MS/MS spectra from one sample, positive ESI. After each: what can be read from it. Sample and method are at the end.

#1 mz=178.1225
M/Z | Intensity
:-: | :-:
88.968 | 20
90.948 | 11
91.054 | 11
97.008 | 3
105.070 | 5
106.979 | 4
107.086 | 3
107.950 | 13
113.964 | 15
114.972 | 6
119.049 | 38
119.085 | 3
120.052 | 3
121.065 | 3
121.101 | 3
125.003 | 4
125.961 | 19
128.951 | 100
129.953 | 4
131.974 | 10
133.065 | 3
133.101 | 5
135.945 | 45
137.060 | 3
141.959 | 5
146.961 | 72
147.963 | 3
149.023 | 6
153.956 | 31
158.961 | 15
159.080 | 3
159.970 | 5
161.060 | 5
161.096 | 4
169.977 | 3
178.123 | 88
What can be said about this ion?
Ion formula C11H16NO+; adduct and structure open. A better scan would help confirm this. Much of the strong signal is not assigned to this ion. RT = 11.4 min

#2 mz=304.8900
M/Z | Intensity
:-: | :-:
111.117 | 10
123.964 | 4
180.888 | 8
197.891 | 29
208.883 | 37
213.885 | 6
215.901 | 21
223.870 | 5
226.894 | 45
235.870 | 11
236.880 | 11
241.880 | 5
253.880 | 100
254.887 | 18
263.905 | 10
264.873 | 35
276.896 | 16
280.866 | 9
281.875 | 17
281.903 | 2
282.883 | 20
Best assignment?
Likely inorganic or metal-containing ion. Confidence 0.80. RT = 11.4 min

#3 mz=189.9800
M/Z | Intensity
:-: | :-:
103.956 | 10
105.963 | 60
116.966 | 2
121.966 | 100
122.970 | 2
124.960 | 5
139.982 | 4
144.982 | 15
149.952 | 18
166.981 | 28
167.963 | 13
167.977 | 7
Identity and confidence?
Likely inorganic or metal-containing ion. Confidence 0.80. RT = 11.4 min

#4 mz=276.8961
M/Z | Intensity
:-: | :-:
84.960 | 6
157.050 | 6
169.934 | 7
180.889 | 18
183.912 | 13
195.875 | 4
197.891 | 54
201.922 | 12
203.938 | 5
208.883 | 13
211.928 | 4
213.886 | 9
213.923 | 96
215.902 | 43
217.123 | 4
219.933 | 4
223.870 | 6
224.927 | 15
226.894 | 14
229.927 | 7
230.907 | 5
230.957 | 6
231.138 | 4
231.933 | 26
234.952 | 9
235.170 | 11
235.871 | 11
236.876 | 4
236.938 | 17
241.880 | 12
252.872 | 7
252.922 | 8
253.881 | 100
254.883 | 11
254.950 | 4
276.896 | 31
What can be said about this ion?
Likely inorganic or metal-containing ion. Confidence 0.80. RT = 11.4 min

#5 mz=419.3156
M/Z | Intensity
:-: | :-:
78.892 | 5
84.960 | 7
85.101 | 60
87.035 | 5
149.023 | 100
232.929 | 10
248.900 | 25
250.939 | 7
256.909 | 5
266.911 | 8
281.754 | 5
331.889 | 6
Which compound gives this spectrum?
Formula candidates: C26H43O4+, score 0.15. RT = 11.4 min

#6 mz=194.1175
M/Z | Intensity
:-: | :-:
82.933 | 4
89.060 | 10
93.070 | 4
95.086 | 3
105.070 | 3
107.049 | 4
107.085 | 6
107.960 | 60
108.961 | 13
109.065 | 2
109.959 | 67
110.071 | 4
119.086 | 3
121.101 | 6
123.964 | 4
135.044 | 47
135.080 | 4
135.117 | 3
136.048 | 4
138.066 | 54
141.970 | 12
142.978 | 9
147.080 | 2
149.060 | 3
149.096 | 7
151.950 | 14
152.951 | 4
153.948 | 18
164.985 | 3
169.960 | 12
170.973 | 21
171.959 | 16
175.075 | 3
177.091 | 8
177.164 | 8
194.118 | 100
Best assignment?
Ion formula C11H16NO2+; adduct and structure open. Much of the strong signal is not assigned to this ion. RT = 11.4 min

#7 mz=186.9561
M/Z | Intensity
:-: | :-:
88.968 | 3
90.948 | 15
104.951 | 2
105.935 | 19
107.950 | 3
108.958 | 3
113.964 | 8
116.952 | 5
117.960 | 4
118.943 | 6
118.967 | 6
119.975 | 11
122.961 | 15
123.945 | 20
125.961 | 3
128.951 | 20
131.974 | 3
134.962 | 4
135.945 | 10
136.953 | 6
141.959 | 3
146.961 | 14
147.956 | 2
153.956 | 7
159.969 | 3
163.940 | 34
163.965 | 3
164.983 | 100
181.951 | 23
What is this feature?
Likely inorganic or metal-containing ion. Confidence 0.80. RT = 11.4 min

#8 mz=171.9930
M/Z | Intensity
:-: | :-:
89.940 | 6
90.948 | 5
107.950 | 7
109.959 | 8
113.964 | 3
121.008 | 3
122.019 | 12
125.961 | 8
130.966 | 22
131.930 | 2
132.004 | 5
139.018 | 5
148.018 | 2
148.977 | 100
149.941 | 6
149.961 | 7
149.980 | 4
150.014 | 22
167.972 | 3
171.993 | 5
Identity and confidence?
Likely inorganic or metal-containing ion. Confidence 0.80. RT = 11.4 min

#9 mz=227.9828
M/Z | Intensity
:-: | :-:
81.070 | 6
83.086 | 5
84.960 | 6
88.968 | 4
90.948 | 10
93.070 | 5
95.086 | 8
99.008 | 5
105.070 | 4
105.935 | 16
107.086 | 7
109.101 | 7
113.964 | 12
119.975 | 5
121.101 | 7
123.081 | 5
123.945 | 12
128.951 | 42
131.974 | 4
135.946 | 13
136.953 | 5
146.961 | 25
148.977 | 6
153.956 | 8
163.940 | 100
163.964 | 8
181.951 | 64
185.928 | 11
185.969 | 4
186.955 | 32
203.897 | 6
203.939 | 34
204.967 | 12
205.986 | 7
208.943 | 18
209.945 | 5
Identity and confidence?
Likely inorganic or metal-containing ion. Confidence 0.80. RT = 11.4 min

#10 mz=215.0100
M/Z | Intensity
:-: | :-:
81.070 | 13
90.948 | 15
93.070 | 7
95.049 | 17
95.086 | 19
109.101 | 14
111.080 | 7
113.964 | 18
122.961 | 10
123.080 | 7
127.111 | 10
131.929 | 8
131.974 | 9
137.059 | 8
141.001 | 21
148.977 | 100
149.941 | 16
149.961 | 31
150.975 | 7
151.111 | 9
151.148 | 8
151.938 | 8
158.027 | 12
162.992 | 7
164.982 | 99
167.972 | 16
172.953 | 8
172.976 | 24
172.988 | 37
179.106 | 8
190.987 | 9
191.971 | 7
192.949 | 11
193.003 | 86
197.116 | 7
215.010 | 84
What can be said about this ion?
Unknown. RT = 11.4 min

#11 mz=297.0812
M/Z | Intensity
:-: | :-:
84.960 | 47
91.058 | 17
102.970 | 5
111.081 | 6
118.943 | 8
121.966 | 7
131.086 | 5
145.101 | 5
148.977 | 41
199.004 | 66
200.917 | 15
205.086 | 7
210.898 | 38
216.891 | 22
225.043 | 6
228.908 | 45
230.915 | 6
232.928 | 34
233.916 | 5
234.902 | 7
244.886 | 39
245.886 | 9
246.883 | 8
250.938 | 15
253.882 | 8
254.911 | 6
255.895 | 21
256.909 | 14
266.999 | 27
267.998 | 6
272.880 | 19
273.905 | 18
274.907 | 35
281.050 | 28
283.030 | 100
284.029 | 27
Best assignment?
Probably not a sample metabolite as such: iron adduct ion, FeC10H25O4S+. Confidence 0.70. RT = 11.4 min

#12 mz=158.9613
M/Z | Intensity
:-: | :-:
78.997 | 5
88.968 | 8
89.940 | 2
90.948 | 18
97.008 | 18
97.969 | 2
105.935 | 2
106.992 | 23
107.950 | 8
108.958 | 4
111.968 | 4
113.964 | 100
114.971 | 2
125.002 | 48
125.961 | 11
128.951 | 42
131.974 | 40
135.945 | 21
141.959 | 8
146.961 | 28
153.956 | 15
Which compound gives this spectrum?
Likely inorganic or metal-containing ion. Confidence 0.80. RT = 11.4 min

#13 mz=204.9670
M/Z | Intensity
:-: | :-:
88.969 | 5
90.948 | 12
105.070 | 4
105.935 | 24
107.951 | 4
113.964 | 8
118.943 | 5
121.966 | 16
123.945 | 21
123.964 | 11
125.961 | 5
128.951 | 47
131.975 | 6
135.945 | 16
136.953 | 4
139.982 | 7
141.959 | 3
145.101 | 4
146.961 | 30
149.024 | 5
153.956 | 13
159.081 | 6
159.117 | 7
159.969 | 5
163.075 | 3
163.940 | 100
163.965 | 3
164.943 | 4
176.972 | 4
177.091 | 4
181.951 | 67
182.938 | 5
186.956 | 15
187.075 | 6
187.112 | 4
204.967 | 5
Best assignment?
Likely inorganic or metal-containing ion. Confidence 0.80. RT = 11.4 min

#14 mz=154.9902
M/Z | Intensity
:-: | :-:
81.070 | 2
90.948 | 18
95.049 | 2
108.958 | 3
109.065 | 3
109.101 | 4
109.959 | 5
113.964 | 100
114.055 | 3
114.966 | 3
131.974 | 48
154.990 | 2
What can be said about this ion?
Probably not a sample metabolite as such: iron adduct ion, FeC4H7N2O+. Confidence 0.92. RT = 11.4 min

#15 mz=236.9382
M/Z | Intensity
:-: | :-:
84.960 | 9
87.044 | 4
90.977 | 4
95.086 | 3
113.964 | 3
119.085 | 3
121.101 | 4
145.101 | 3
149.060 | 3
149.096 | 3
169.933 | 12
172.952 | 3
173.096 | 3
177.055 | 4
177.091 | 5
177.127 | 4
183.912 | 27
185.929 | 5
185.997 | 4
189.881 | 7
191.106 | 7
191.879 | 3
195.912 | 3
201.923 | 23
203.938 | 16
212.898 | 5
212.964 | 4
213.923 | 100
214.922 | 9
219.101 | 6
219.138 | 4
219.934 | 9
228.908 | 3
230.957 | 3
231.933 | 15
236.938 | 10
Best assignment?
Likely inorganic or metal-containing ion. Confidence 0.80. RT = 11.4 min

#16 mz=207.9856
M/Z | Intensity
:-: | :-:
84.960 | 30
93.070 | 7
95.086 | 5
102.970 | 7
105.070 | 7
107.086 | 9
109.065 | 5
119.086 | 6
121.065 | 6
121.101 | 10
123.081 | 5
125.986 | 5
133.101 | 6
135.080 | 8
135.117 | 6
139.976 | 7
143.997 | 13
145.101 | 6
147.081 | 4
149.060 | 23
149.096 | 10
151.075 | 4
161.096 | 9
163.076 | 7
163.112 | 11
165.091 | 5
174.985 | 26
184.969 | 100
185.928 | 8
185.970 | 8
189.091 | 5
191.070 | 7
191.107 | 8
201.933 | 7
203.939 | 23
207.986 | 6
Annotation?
Likely inorganic or metal-containing ion. A better scan would help confirm this. Confidence 0.78. RT = 11.4 min

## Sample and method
Instrument: Q Exactive
This injection: run type: blank
Project: ONR RatStudy
Repository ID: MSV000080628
